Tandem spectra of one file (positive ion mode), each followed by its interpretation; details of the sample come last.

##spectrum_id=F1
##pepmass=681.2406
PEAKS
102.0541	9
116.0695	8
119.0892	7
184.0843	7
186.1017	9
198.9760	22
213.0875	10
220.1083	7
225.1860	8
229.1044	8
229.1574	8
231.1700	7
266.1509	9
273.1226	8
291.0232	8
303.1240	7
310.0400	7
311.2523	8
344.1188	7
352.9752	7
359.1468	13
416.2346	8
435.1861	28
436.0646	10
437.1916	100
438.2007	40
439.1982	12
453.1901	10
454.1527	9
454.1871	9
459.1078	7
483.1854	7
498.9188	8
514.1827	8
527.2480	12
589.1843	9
Small ions: 116.0695 C5H10NO2+, 102.0541 C4H8NO2+. RT 352 s.

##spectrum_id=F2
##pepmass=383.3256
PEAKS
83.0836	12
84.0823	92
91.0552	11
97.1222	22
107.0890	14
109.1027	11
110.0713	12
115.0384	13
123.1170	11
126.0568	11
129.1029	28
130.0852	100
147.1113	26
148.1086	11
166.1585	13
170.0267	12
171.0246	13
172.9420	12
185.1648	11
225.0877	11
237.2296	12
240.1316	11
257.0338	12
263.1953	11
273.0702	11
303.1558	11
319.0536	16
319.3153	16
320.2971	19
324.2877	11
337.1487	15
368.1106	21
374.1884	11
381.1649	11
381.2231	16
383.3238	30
Ion formula probably C22H43N2O3+. Likely class: Carboxylic acids and derivatives. (p = 0.90). RT 361 s.
Fragment ions: 84.0823: C5H10N+; 91.0552: C7H7+; 109.1027: C8H13+; 115.0384: C5H7O3+; 123.1170: C9H15+; 126.0568: C6H8NO2+; 129.1029: C6H13N2O+; 130.0852: C6H12NO2+; 147.1113: C6H15N2O2+; 166.1585: C11H20N+; 185.1648: C10H21N2O+ loss of C12H22O2; 320.2971: C21H38NO+ loss of CH5NO2; 324.2877: C20H38NO2+ loss of C2H5NO; 383.3238: C22H43N2O3+ precursor

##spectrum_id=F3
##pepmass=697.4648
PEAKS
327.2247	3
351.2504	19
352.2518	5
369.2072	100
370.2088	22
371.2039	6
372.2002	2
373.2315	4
Candidate ion formulas, none certain: C35H70O11P+ (89% of fragment height). RT 482 s.

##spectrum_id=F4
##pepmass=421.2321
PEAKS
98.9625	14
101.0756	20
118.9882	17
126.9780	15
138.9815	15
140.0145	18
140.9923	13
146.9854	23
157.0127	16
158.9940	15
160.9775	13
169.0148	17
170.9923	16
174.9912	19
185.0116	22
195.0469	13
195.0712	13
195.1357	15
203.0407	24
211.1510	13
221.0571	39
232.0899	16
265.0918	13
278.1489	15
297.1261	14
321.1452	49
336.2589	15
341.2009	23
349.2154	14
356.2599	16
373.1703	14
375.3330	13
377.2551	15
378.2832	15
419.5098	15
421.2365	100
[M+Na]+ of C18H39O7P; best candidate, uncertain: Tri(butoxyethyl)phosphate, CCCCOCCOP(=O)(OCCOCCCC)OCCOCCCC. RT 807 s.

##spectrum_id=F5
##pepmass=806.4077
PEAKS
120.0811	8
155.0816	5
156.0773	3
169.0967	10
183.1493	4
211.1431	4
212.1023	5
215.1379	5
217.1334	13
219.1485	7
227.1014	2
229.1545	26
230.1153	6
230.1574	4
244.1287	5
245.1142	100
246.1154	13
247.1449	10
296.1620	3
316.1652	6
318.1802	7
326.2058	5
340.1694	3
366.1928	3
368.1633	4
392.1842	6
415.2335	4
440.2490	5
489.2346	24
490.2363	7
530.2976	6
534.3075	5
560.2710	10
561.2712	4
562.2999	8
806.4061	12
Tentatively CC(NC(=O)C(NC(=O)C(N)Cc1ccccc1)C(C)C)C(=O)N1CCCC1C(=O)NC(Cc1ccccc1)C(=O)N1CCCC1C(=O)NC(CCC(=O)O)C(=O)O or a related isomer (C41H55N7O10, [M+H]+). Likely class: Carboxylic acids and derivatives. (p = 0.59). RT 225 s.
Chance of each structure for C41H55N7O10 [M+H]+: CC(NC(=O)C(NC(=O)C(N)Cc1ccccc1)C(C)C)C(=O)N1CCCC1C(=O)NC(Cc1ccccc1)C(=O)N1CCCC1C(=O)NC(CCC(=O)O)C(=O)O, p=59%; something else, p=41%
Fragment ions: 120.0811: C8H10N+; 155.0816: C7H11N2O2+; 169.0967: C8H13N2O2+; 212.1023: C9H14N3O3+; 215.1379: C10H19N2O3+; 217.1334: C13H17N2O+; 219.1485: C13H19N2O+; 229.1545: C11H21N2O3+; 247.1449: C14H19N2O2+; 806.4061: C41H56N7O10+ precursor

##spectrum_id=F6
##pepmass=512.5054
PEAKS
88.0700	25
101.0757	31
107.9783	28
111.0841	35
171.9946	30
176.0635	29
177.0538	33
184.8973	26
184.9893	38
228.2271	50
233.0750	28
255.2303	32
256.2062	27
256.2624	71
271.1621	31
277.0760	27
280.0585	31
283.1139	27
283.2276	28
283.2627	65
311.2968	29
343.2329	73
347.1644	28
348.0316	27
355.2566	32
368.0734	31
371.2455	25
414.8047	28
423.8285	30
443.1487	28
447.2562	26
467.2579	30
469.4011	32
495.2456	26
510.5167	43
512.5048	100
Ion formula probably C32H66NO3+. A better scan would help confirm this. Some main peaks are unassigned, so the spectrum may be mixed. RT 834 s.

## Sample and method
Source given for the study: environmental samples
Acquired on: maXis
Preparation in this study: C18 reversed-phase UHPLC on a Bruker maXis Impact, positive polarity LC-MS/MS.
Material: bacterial isolate
Setting: cave
Data set: Cave Bacteria Metabolic Profiling
Keywords: Cave Bacteria
